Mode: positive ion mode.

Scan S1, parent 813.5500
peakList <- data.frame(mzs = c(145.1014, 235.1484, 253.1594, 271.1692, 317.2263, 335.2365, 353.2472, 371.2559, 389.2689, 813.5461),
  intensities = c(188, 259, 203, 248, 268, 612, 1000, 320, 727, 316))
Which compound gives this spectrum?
Composition C48H77O10+; not identified further. Class: Steroids and steroid derivatives. Confidence 0.94. Retention 6.7 min.
Annotated peaks: 145.1014 = C11H13+ | 235.1484 = C18H19+ | 253.1594 = C18H21O+ | 389.2689 = C24H37O4+ | 813.5461 = C48H77O10+ (precursor)

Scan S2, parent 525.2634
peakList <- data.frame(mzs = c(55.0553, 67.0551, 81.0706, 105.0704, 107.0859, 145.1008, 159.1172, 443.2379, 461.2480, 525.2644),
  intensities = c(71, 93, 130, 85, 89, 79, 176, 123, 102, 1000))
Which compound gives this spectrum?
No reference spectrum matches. Formula candidates: C34H37O5+ 0.74. Under C34H37O5+: fragments: 461.2480 C33H33O2+, 443.2379 C33H31O+, 159.1172 C12H15+, 145.1008 C11H13+, 107.0859 C8H11+, 105.0704 C8H9+, 81.0706 C6H9+, 67.0551 C5H7+, 55.0553 C4H7+. Mass differences fit CH2O2 + H2O to 461.2480. Retention 6.8 min.

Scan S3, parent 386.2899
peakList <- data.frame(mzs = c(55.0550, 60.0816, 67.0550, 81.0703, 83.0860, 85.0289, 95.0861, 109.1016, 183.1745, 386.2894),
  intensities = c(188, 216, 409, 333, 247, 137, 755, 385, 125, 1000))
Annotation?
Composition C21H40NO5+; not identified further. Class: Fatty Acyls. Confidence 1.00. Retention 6.9 min.
Annotated peaks: 55.0550 = C4H7+ | 60.0816 = C3H10N+ | 67.0550 = C5H7+ | 81.0703 = C6H9+ | 83.0860 = C6H11+ | 85.0289 = C4H5O2+ | 95.0861 = C7H11+ | 109.1016 = C8H13+ | 183.1745 = C12H23O+ | 386.2894 = C21H40NO5+ (precursor)

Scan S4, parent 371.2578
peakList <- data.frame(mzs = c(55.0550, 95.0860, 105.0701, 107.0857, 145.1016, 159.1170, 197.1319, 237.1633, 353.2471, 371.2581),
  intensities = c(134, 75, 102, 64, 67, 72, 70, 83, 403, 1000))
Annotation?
Composition C24H35O3+; not identified further. Class: Steroids and steroid derivatives. Confidence 0.99. Retention 7.0 min.
Ranked candidates: 3-Oxo-5beta-chola-7,9(11)-dien-24-oic Acid, CC(CCC(=O)O)C1CCC2C3=CCC4CC(=O)CCC4(C)C3=CCC21C as [M+H]+: 0.19 | 7-Ketodeoxycholic acid, CC(CCC(=O)O)C1CCC2C3C(=O)CC4CC(O)CCC4(C)C3CC(O)C12C as [M+H-2H2O]+: 0.08 | other: 0.73
Annotated peaks: 55.0550 = C4H7+ | 95.0860 = C7H11+ | 105.0701 = C8H9+ | 107.0857 = C8H11+ | 145.1016 = C11H13+ | 159.1170 = C12H15+ | 371.2581 = C24H35O3+ (precursor)

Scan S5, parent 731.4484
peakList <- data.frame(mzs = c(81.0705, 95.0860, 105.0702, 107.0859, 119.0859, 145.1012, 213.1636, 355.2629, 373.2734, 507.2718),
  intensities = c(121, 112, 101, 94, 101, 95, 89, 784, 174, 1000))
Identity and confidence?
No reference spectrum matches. Formula candidates: C43H64NaO8+ 0.16. Fragments with one fitting formula: 145.1012 C11H13+, 119.0859 C9H11+, 107.0859 C8H11+, 105.0702 C8H9+, 95.0860 C7H11+, 81.0705 C6H9+. Retention 7.2 min.

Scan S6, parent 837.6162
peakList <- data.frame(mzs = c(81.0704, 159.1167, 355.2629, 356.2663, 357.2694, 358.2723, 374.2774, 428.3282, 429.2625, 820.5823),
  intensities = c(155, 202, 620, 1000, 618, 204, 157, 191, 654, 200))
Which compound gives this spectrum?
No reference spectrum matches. Formula: undetermined. Fragments with one fitting formula: 81.0704 C6H9+. Retention 7.3 min.

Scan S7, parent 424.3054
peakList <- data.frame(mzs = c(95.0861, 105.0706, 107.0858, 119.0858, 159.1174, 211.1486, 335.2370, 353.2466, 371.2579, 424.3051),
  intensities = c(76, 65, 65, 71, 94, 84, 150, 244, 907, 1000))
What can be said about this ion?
Tentatively 3-Dehydrocholic acid, CC(CCC(=O)O)C1CCC2C3C(O)CC4CC(=O)CCC4(C)C3CC(O)C12C (C24H38O5, [M+NH4]+). Retention 7.3 min.

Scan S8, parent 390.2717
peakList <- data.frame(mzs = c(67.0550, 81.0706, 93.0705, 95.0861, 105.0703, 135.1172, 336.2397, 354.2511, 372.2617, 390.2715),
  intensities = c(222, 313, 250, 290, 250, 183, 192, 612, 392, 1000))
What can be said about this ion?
Composition C24H37O4+; not identified further. Class: Steroids and steroid derivatives. What was isolated is the M+1 isotope of that ion. Confidence 0.98. Retention 7.3 min.

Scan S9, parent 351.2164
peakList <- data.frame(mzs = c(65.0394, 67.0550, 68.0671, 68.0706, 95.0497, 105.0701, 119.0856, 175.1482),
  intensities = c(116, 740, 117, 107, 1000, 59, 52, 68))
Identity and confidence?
C20H31O5+; most likely C20H30O5 as [M+H]+. No structure assigned. Confidence 0.80. Retention 8.5 min.
Ranked candidates: CC=CC=CC(=O)OC1(C)C(=O)OC(C(C)CC(C)=CC)C(C)C1O as [M+H]+: 0.09 | Streptenol H, CC=CC=CC(=O)CC(O)CCOC(CCO)CC(=O)C=CC=CC as [M+H]+: 0.05 | CC=CC=CC(=O)OC1C(C)C(C(C)CC(C)=CC)OC(=O)C1(C)O as [M+H]+: 0.04 | Desacetylcolforsin, C=CC1(C)CC(=O)C2(O)C(C)(O1)C(O)C(O)C1C(C)(C)CCC(O)C12C as [M+H-H2O]+: 0.03 | other: 0.79
Annotated peaks: 65.0394 = C5H5+ | 67.0550 = C5H7+ | 95.0497 = C6H7O+ | 105.0701 = C8H9+ | 119.0856 = C9H11+ | 175.1482 = C13H19+

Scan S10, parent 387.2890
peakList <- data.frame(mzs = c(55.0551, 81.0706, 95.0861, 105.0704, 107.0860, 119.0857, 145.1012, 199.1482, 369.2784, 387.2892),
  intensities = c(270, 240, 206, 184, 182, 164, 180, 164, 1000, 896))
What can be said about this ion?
Composition C25H39O3+; not identified further. Class: Steroids and steroid derivatives. Confidence 1.00. Retention 9.1 min.
Annotated peaks: 55.0551 = C4H7+ | 81.0706 = C6H9+ | 95.0861 = C7H11+ | 105.0704 = C8H9+ | 107.0860 = C8H11+ | 119.0857 = C9H11+ | 145.1012 = C11H13+ | 199.1482 = C15H19+ | 387.2892 = C25H39O3+ (precursor)

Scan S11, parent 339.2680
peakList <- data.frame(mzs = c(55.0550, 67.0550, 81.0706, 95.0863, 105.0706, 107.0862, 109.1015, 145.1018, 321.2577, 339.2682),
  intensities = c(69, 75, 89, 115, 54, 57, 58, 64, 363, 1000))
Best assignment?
Ion formula probably C24H35O+. Confidence 0.80. Retention 9.3 min.
Annotated peaks: 55.0550 = C4H7+ | 67.0550 = C5H7+ | 81.0706 = C6H9+ | 95.0863 = C7H11+ | 105.0706 = C8H9+ | 107.0862 = C8H11+ | 109.1015 = C8H13+ | 145.1018 = C11H13+ | 321.2577 = C24H33+ (H2O lost) | 339.2682 = C24H35O+ (precursor)

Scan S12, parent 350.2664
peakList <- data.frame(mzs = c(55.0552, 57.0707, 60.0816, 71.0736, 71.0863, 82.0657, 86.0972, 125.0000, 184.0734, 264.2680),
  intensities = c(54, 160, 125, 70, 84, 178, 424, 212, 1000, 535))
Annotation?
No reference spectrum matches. Formula: undetermined. Mass differences fit C3H2O3 to 264.2680. Fragments with one fitting formula: 86.0972 C5H12N+, 82.0657 C5H8N+, 71.0863 C5H11+, 60.0816 C3H10N+, 57.0707 C4H9+. Retention 13.4 min.

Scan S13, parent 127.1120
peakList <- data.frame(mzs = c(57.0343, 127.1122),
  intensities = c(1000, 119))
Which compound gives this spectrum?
Ion formula probably C8H15O+. Confidence 0.87. Retention 14.1 min.
Annotated peaks: 57.0343 = C3H5O+ (C5H10 lost) | 127.1122 = C8H15O+ (precursor)

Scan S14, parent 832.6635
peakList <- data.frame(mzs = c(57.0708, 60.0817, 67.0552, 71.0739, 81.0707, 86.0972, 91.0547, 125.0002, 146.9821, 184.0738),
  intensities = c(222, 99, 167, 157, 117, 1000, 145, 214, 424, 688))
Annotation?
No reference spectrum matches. Formula: undetermined. Fragments with one fitting formula: 91.0547 C7H7+, 86.0972 C5H12N+, 81.0707 C6H9+. Retention 15.0 min.

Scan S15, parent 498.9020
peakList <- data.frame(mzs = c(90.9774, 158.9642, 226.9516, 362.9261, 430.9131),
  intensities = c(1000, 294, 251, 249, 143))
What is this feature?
Reads as inorganic or metal-containing ion. Confidence 0.80. Retention 15.4 min.

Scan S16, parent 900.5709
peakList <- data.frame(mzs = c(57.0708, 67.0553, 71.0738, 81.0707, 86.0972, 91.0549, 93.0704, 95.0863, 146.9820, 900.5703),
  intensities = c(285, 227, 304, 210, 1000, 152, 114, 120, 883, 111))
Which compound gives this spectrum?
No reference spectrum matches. Formula: undetermined. Fragments with one fitting formula: 95.0863 C7H11+, 93.0704 C7H9+, 91.0549 C7H7+, 86.0972 C5H12N+, 81.0707 C6H9+. Possible markers: 91.0549 (benzyl or tropylium), 86.0972 (leucine or isoleucine immonium). Retention 15.5 min.

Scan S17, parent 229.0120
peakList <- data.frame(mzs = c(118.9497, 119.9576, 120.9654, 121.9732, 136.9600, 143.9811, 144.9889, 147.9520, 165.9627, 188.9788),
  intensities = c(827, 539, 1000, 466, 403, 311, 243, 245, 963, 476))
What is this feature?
Reads as inorganic or metal-containing ion. Confidence 0.80. Retention 15.6 min.

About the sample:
Source: Mus musculus
Mass spectrometer: Q Exactive
Preparation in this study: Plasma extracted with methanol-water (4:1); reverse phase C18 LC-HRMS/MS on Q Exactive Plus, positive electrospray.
Extract: methanol-water (4:1)
Health: healthy
Method: C18 positive, Q Exactive Plus
Material: blood plasma
Treatment: control diet
Strain: C57Bl/6j
Data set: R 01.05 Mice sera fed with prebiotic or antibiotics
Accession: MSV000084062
